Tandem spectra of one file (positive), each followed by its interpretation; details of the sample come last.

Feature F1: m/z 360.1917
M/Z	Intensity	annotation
116.071	15	C5H10NO2+
120.081	6
132.102	4	C6H14NO2+
183.113	3
201.123	7	C9H17N2O3+ (C10H9NO lost)
207.010	2
211.108	1
213.124	1
217.134	100	C13H17N2O+ (C6H9NO3 lost)
218.137	8
229.119	1
245.129	35	C14H17N2O2+ (C5H9NO2 lost)
246.132	3
258.021	3
263.139	11	C14H19N2O3+ (C5H7NO lost)
276.032	1
360.191	1	precursor
What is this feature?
Likely Pro-Phe-Pro, O=C(NC(Cc1ccccc1)C(=O)N1CCCC1C(=O)O)C1CCCN1 or a close isomer (C19H25N3O4, [M+H]+). Likely class: Polypeptides. RT = 168 s.
Ranked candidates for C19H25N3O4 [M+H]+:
- Pro-Phe-Pro, O=C(NC(Cc1ccccc1)C(=O)N1CCCC1C(=O)O)C1CCCN1 (73%)
- Phe-Pro-Pro, NC(Cc1ccccc1)C(=O)N1CCCC1C(=O)N1CCCC1C(=O)O (8%)
- none of these (19%)

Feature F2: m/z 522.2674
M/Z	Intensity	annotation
102.055	11	C4H8NO2+
116.071	9	C5H10NO2+
118.086	65	C5H12NO2+
120.081	11
129.102	15
130.050	7	C5H8NO3+
136.076	7	C8H10NO+
144.066	8	C6H10NO3+
166.087	8	C9H12NO2+
197.129	17	C10H17N2O2+
212.092	7	C10H14NO4+
212.128	8	C11H18NO3+
215.139	46	C10H19N2O3+
221.129	51	C12H17N2O2+
225.124	14	C11H17N2O3+
231.171	13	C11H23N2O3+
239.139	100	C12H19N2O3+
240.143	9
243.134	22	C11H19N2O4+
249.124	40	C13H17N2O3+
257.150	85	C12H21N2O4+
267.134	28	C13H19N2O4+
279.134	10	C14H19N2O4+
285.145	28	C13H21N2O5+
293.150	24
305.149	7
307.129	8
321.145	8
323.160	12
341.137	7
341.171	45	C16H25N2O6+ (C6H15NO5 lost)
438.203	11
438.224	19	C21H32N3O7+ (CH8O4 lost)
450.225	7	C22H32N3O7+ (H8O4 lost)
468.235	8	C22H34N3O8+ (3 H2O lost)
486.224	18
What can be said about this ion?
Best ion formula, uncertain: C22H40N3O11+. RT = 137 s

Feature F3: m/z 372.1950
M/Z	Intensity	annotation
103.039	33	C4H7O3+
104.053	13	C4H10NS+
116.053	39	C5H10NS+
116.071	11	C5H10NO2+
120.081	9
128.071	20	C6H10NO2+
132.081	26	C9H10N+
132.102	15	C6H14NO2+
139.039	18	C7H7O3+
151.123	28	C9H15N2+
157.050	9	C7H9O4+
167.034	11	C8H7O4+
185.111	100	C9H17N2S+ (C8H13NO4 lost)
188.128	23	C9H18NO3+ (C8H12N2OS lost)
201.124	18	C9H17N2O3+ (C8H13NOS lost)
201.139	93	C13H17N2+ (C4H13NO4S lost)
202.143	9
206.118	11	C12H16NO2+ (C5H14N2O2S lost)
208.134	11	C12H18NO2+ (C5H12N2O2S lost)
213.106	31	C10H17N2OS+ (C7H13NO3 lost)
229.134	48	C14H17N2O+ (C3H13NO3S lost)
234.113	15	C13H16NO3+ (C4H14N2OS lost)
241.101	29	C11H17N2O2S+ (C6H13NO2 lost)
241.155	58	C12H21N2O3+ (C5H9NOS lost)
242.066	13
252.123	91	C13H18NO4+ (C4H12N2S lost)
255.171	11	C13H23N2O3+ (C4H7NOS lost)
257.129	57	C15H17N2O2+ (C2H13NO2S lost)
270.134	15
275.142	55	C12H23N2O3S+ (C5H7NO lost)
298.129	19
309.145	7
310.213	16	C16H28N3O3+ (CH2OS lost)
327.155	34
354.155	7
372.194	22	precursor
Annotation?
Likely formula C17H29N3O4S ([M+H]+, ion C17H30N3O4S+). This scan alone may not settle the call. RT = 157 s

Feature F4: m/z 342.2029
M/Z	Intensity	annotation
116.071	8	C5H10NO2+
117.074	2
118.086	26	C5H12NO2+
120.081	1
129.066	5	C5H9N2O2+
129.102	1
132.102	91	C6H14NO2+
133.105	3
138.092	2
155.118	2
166.086	1
168.102	21	C9H14NO2+ (C7H14N2O3 lost)
176.071	2
181.097	1
183.113	66	C9H15N2O2+ (C7H13NO3 lost)
183.149	100	C10H19N2O+ (C6H9NO4 lost)
184.117	4
184.153	5
196.097	3
197.129	24	C10H17N2O2+ (C6H11NO3 lost)
198.132	2
204.066	9
211.108	7	C10H15N2O3+ (C6H13NO2 lost)
211.144	37	C11H19N2O2+ (C5H9NO3 lost)
212.148	2
215.071	1
225.124	1
229.155	6	C11H21N2O3+ (C5H7NO2 lost)
231.170	2
232.061	2
245.186	11	C12H25N2O3+ (C4H3NO2 lost)
250.107	1
297.145	1
What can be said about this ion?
Likely formula C16H27N3O5 ([M+H]+, ion C16H28N3O5+). RT = 166 s

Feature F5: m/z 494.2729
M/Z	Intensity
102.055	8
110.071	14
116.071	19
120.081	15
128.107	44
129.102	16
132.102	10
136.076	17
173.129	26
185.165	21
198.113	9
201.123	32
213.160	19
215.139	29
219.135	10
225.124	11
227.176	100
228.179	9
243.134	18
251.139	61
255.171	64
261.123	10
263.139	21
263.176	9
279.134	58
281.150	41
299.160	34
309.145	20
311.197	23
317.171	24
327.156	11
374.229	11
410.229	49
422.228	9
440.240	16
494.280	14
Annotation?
Small ions: 173.129 C8H17N2O2+, 136.076 C8H10NO+, 132.102 C6H14NO2+, 128.107 C7H14NO+, 116.071 C5H10NO2+, 110.071 C5H8N3+, 102.055 C4H8NO2+. Commonly read as 136.076 (tyrosine immonium), though other structures fit. RT = 142 s

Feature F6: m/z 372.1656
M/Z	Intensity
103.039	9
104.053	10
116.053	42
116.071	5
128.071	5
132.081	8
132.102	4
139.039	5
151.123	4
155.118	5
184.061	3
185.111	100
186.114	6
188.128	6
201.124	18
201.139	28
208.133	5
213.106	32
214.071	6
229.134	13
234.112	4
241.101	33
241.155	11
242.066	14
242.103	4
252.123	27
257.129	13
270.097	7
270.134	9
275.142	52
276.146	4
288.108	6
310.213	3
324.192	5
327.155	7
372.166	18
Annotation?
Composition C17H26NO8+; not identified further. This scan alone may not settle the call. Some main peaks are unassigned, so the spectrum may be mixed. RT = 156 s

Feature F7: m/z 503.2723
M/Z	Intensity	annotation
102.055	4
116.071	2
120.081	1
129.102	2
132.102	13	C6H14NO2+
197.129	15	C10H17N2O2+
198.132	1
215.139	35	C10H19N2O3+
216.143	2
225.124	4	C11H17N2O3+
228.124	1
241.082	4	C10H13N2O5+
243.134	100	C11H19N2O4+
244.138	7
259.093	5	C10H15N2O6+
261.145	7	C11H21N2O5+
311.160	1
326.171	1
354.166	2
372.177	9	C16H26N3O7+ (C6H13NO2 lost)
373.180	1
390.187	1
400.172	1
420.249	4
450.260	1
468.271	3
Best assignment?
[M+H]+ of C22H38N4O9; a weak lead is CC(C)CC(N)C(=O)NC(CCC(=O)O)C(=O)NC(CCC(=O)O)C(=O)NC(CC(C)C)C(=O)O or something close to it. Likely class: Polypeptides. RT = 147 s.
Ranked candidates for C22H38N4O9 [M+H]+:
- CC(C)CC(N)C(=O)NC(CCC(=O)O)C(=O)NC(CCC(=O)O)C(=O)NC(CC(C)C)C(=O)O (16%)
- none of these (84%)

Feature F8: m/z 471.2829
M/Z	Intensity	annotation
110.071	3
116.071	9	C5H10NO2+
120.081	2
129.102	14
130.086	8	C6H12NO2+
136.076	4
147.113	29	C6H15N2O2+
148.060	3
155.081	3
175.119	12	C6H15N4O2+
183.149	27	C10H19N2O+
184.097	3
211.144	27	C11H19N2O2+
212.092	23	C10H14NO4+
212.148	3
225.196	3
227.103	3
229.155	4	C11H21N2O3+
253.191	2
254.150	5	C12H20N3O3+
260.197	5	C12H26N3O3+
261.145	3
286.038	3
307.165	3
313.151	3
325.176	7	C16H25N2O5+ (C6H14N2O2 lost)
341.146	3
352.185	6
357.226	5
357.250	100	C17H33N4O4+ (C5H6O3 lost)
358.194	7
358.253	10
359.156	5	C14H23N4O7+ (C8H16 lost)
427.303	20
454.230	4
471.283	12	precursor
What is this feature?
Likely formula C22H38N4O7 ([M+H]+, ion C22H39N4O7+). RT = 140 s

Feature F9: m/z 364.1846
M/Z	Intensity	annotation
101.060	2	C5H9O2+
110.071	3	C5H8N3+
114.091	33	C6H12NO+
116.071	4	C5H10NO2+
120.081	14
128.071	8	C6H10NO2+
129.102	2
130.086	40	C6H12NO2+
145.050	2	C6H9O4+
154.084	15	C6H13NNaO2+
162.092	5	C10H12NO+
182.118	3	C10H16NO2+ (C6H11N2NaO3 lost)
190.086	4	C11H12NO2+ (C5H15N2NaO3 lost)
192.102	5	C11H14NO2+ (C5H13N2NaO3 lost)
200.128	4	C10H18NO3+ (C6H9N2NaO2 lost)
205.095	4	C9H14N2NaO2+ (C7H13NO3 lost)
215.155	3	C14H19N2+ (C2H8NNaO5 lost)
223.108	6	C11H15N2O3+ (C5H12NNaO2 lost)
233.090	13	C10H14N2NaO3+ (C6H13NO2 lost)
236.092	19	C12H14NO4+ (C4H13N2NaO lost)
243.149	4	C15H19N2O+ (CH8NNaO4 lost)
251.064	5	C9H12N2NaO5+ (C7H15N lost)
251.100	28	C10H16N2NaO4+ (C6H11NO lost)
255.149	2
261.160	20	C15H21N2O2+ (CH6NNaO3 lost)
265.118	8	C13H17N2O4+ (C3H10NNaO lost)
271.144	2	C16H19N2O2+ (H8NNaO3 lost)
273.160	2	C16H21N2O2+ (H6NNaO3 lost)
301.086	9
301.155	3
302.160	14	C15H23N2NaO3+•
319.097	3
319.166	8
347.120	2
347.160	13
364.185	100	precursor
What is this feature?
Likely formula C16H27N3O5 ([M+Na]+, ion C16H27N3NaO5+). This scan alone may not settle the call. RT = 170 s

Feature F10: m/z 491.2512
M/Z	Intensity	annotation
102.055	3
110.071	4
116.071	11	C5H10NO2+
120.081	15
129.103	5
136.076	6	C8H10NO+
156.077	3
166.087	14	C9H12NO2+
171.076	7	C7H11N2O3+
182.081	3
198.091	4
199.108	30	C9H15N2O3+
201.124	7	C9H17N2O3+
211.108	3
217.134	3
218.137	4
227.103	100	C10H15N2O4+
228.105	4
229.119	6	C10H17N2O4+
244.097	4
245.113	3
246.113	5	C14H16NO3+
260.092	7	C14H14NO4+
263.139	35	C14H19N2O3+
264.123	3
265.155	14	C14H21N2O3+
288.155	6	C12H22N3O5+
326.171	26	C15H24N3O5+ (C9H11NO2 lost)
329.150	6	C18H21N2O4+ (C6H14N2O3 lost)
336.156	8	C16H22N3O5+ (C8H13NO2 lost)
407.160	48
408.163	8
437.171	9
455.181	16
456.184	3
491.249	7	precursor
Identity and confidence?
Likely formula C24H34N4O7 ([M+H]+, ion C24H35N4O7+). This scan alone may not settle the call. RT = 156 s

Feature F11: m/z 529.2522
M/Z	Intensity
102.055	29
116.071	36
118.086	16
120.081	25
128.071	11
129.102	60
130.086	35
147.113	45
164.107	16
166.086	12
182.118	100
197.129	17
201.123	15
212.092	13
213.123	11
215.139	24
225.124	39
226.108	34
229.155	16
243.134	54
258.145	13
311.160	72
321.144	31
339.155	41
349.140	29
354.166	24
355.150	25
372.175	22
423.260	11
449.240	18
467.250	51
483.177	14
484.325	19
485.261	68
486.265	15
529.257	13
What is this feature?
Small ions: 164.107 C10H14NO+, 147.113 C6H15N2O2+, 130.086 C6H12NO2+, 128.071 C6H10NO2+, 118.086 C5H12NO2+, 116.071 C5H10NO2+, 102.055 C4H8NO2+. RT = 161 s

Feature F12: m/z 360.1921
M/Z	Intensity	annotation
116.071	16	C5H10NO2+
120.081	7
132.102	2
183.113	1
195.113	1
199.181	6
200.128	2
201.123	22	C9H17N2O3+ (C10H9NO lost)
202.127	1
213.124	4
215.139	2
217.134	100	C13H17N2O+ (C6H9NO3 lost)
218.137	8
227.176	1
229.118	3
245.129	37	C14H17N2O2+ (C5H9NO2 lost)
246.132	4
247.129	1
263.139	19	C14H19N2O3+ (C5H7NO lost)
264.143	2
360.193	4	precursor
Best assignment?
Likely Pro-Phe-Pro, O=C(NC(Cc1ccccc1)C(=O)N1CCCC1C(=O)O)C1CCCN1 or a close isomer (C19H25N3O4, [M+H]+). Likely class: Polypeptides. RT = 157 s.
Ranked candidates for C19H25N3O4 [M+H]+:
- Pro-Phe-Pro, O=C(NC(Cc1ccccc1)C(=O)N1CCCC1C(=O)O)C1CCCN1 (73%)
- Phe-Pro-Pro, NC(Cc1ccccc1)C(=O)N1CCCC1C(=O)N1CCCC1C(=O)O (8%)
- none of these (19%)

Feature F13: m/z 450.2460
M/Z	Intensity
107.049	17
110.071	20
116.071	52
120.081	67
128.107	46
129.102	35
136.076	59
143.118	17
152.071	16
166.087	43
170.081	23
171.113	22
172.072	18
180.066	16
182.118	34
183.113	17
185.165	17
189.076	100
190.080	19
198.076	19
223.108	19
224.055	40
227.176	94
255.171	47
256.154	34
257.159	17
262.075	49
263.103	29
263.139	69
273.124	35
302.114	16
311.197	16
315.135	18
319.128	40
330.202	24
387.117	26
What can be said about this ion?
Small ions: 172.072 C6H10N3O3+, 171.113 C8H15N2O2+, 170.081 C8H12NO3+, 166.087 C9H12NO2+, 152.071 C8H10NO2+, 143.118 C7H15N2O+, 136.076 C8H10NO+, 128.107 C7H14NO+, 116.071 C5H10NO2+, 110.071 C5H8N3+, 107.049 C7H7O+. Commonly read as 136.076 (tyrosine immonium), 110.071 (histidine immonium), though other structures fit. RT = 142 s

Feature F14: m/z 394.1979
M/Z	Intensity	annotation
110.071	4
116.071	10	C5H10NO2+
120.081	25
136.076	5	C8H10NO+
150.092	4	C9H12NO+
166.087	24	C9H12NO2+
183.113	10	C9H15N2O2+
184.097	4
196.097	9	C10H14NO3+ (C9H14N2O3 lost)
201.124	15	C9H17N2O3+ (C10H11NO3 lost)
210.113	14	C11H16NO3+ (C8H12N2O3 lost)
211.107	3
212.092	5	C10H14NO4+ (C9H14N2O2 lost)
229.119	25	C10H17N2O4+ (C9H11NO2 lost)
231.171	9	C11H23N2O3+ (C8H5NO3 lost)
234.124	10	C12H16N3O2+ (C7H12O4 lost)
235.108	23	C12H15N2O3+ (C7H13NO3 lost)
235.156	23
263.150	8
267.079	5
281.114	76	C13H17N2O5+ (C6H11NO lost)
281.161	11
282.117	5
285.090	3
309.181	100	C16H25N2O4+ (C3H3NO2 lost)
310.185	37
311.069	14
312.072	14
329.080	17
330.082	12
339.192	18	C17H27N2O5+ (C2HNO lost)
340.195	8
357.202	22
358.206	10
375.212	5
394.197	8	precursor
What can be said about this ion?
Best ion formula, uncertain: C19H28N3O6+. This scan alone may not settle the call. RT = 150 s

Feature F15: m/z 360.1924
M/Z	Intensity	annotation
116.071	17	C5H10NO2+
120.081	30
126.055	2
132.102	12	C6H14NO2+
141.102	2
153.102	2
156.102	3
169.076	2
183.113	12	C9H15N2O2+ (C10H11NO2 lost)
183.150	1
184.097	1
185.165	1
194.045	5	C9H8NO4+ (C10H18N2 lost)
197.071	2
200.128	8	C10H18NO3+ (C9H8N2O lost)
200.139	1
201.123	92	C9H17N2O3+ (C10H9NO lost)
202.127	4
212.092	2
213.124	100	C10H17N2O3+ (C9H9NO lost)
214.127	6
215.082	2
217.134	96	C13H17N2O+ (C6H9NO3 lost)
218.137	8
228.135	2
229.119	25	C10H17N2O4+ (C9H9N lost)
230.122	1
245.129	52	C14H17N2O2+ (C5H9NO2 lost)
246.132	4
246.145	2
247.129	20
263.139	4
297.130	13
315.141	4
343.093	2
360.192	12	precursor
Identity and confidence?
Likely Phe-Pro-Pro, NC(Cc1ccccc1)C(=O)N1CCCC1C(=O)N1CCCC1C(=O)O or a close isomer (C19H25N3O4, [M+H]+). RT = 149 s.
Ranked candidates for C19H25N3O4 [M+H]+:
- Phe-Pro-Pro, NC(Cc1ccccc1)C(=O)N1CCCC1C(=O)N1CCCC1C(=O)O (73%)
- Pro-Phe-Pro, O=C(NC(Cc1ccccc1)C(=O)N1CCCC1C(=O)O)C1CCCN1 (6%)
- none of these (21%)

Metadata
Source: Actinobacteria bacterium OK074
Mass spectrometer: Q Exactive
Study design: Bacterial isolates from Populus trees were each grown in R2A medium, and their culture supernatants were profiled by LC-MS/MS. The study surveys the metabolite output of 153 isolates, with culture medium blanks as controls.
Extract: methanol-water (1:1)
Method: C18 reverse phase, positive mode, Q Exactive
Medium: R2A
Material: culture supernatant
Strain: Actinobacteria bacterium OK074
Study: Populus trees 153 microbial isolates
